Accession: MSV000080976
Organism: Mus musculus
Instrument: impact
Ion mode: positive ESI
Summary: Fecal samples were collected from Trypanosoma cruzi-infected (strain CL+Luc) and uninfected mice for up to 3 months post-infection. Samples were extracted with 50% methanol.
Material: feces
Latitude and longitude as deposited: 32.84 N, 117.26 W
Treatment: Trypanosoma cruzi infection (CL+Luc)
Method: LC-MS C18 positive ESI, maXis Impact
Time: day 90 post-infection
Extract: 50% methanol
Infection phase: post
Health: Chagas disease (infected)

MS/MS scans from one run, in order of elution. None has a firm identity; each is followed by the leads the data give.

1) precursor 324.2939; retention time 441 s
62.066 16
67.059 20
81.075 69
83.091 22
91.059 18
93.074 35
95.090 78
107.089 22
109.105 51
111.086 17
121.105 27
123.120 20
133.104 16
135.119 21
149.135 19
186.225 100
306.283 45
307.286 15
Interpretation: The ion is C20H38NO2+. Much of the strong signal is not assigned to this ion.

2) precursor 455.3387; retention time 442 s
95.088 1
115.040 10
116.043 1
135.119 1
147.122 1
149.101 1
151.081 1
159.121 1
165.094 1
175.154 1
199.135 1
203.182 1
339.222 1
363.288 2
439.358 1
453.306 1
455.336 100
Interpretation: Ion C24H48NaO6+, likely [M+Na]+ of C24H48O6; structure open. This scan alone may not settle the call.
Assigned peaks: 455.336 = precursor | 203.182 = C15H23+ | 199.135 = C11H19O3+ | 115.040 = C5H7O3+

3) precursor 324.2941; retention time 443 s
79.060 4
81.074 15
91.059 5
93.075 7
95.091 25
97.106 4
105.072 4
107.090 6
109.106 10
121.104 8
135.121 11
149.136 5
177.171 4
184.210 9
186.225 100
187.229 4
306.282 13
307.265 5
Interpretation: The ion is C20H38NO2+. Much of the strong signal is not assigned to this ion.

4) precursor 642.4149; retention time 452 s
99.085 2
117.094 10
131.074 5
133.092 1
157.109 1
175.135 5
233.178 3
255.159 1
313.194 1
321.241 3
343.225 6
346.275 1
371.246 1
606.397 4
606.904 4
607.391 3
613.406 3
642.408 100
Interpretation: Precursor loses 2 H2O to 606.397. No formula scored well. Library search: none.

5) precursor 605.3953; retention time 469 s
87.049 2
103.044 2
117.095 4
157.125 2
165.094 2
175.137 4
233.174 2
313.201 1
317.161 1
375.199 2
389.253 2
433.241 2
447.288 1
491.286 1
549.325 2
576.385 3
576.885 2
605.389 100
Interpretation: No formula scored well. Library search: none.

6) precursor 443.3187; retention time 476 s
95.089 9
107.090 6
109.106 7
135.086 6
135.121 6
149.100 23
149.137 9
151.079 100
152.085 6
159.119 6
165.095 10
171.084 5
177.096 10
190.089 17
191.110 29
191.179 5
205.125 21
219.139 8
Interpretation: Tentative composition C28H43O4+. This scan alone may not settle the call. Much of the strong signal is not assigned to this ion.

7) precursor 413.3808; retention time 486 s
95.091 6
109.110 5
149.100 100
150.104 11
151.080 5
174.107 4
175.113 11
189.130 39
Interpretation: Tentative composition C29H49O+. This scan alone may not settle the call.

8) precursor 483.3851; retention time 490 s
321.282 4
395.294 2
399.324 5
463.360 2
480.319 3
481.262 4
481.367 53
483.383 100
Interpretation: Tentative composition C30H52NaO3+. This scan alone may not settle the call.

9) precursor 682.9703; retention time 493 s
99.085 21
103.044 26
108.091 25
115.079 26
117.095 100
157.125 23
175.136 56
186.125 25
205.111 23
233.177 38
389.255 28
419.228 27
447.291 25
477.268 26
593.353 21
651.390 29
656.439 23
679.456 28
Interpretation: No formula scored well. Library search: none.

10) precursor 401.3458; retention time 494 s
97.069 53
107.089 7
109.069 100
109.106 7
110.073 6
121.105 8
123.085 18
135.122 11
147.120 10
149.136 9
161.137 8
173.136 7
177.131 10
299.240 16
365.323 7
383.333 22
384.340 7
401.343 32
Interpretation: Ion C27H45O2+, likely [M+H]+ of C27H44O2; structure open. Much of the strong signal is not assigned to this ion.

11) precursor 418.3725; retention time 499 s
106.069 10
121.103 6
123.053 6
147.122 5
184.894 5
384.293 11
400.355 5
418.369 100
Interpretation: Tentative composition C27H48NO2+. This scan alone may not settle the call.

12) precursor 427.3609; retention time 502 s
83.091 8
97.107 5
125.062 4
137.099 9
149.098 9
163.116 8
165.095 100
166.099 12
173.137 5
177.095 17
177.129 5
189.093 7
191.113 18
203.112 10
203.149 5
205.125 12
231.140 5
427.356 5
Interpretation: The ion is C29H47O2+. This scan alone may not settle the call. Much of the strong signal is not assigned to this ion.

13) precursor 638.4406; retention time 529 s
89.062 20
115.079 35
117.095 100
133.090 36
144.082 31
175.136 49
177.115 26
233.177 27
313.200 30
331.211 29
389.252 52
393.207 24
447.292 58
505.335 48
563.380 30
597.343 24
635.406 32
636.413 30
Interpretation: No formula scored well. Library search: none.

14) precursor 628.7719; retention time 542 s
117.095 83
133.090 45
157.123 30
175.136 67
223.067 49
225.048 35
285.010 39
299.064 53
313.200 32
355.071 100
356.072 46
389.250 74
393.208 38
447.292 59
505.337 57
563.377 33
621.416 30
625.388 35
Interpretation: Reads as siloxane background ion. This scan alone may not settle the call.

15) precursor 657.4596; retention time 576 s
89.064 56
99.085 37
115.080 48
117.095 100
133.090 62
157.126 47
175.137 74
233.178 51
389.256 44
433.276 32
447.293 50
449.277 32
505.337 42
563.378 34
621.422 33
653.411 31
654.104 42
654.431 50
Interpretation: Tentative composition C34H66NaO10+. This spectrum alone may not be enough to confirm it. Much of the strong signal is not assigned to this ion.

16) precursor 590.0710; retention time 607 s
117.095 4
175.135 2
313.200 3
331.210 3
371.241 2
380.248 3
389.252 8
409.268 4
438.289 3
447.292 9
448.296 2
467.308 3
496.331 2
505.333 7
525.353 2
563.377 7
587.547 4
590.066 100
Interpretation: Reads as inorganic or metal-containing ion. This scan alone may not settle the call.

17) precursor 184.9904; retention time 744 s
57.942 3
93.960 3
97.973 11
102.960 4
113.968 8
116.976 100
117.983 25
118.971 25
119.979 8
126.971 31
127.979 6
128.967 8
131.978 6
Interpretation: Reads as inorganic or metal-containing ion.
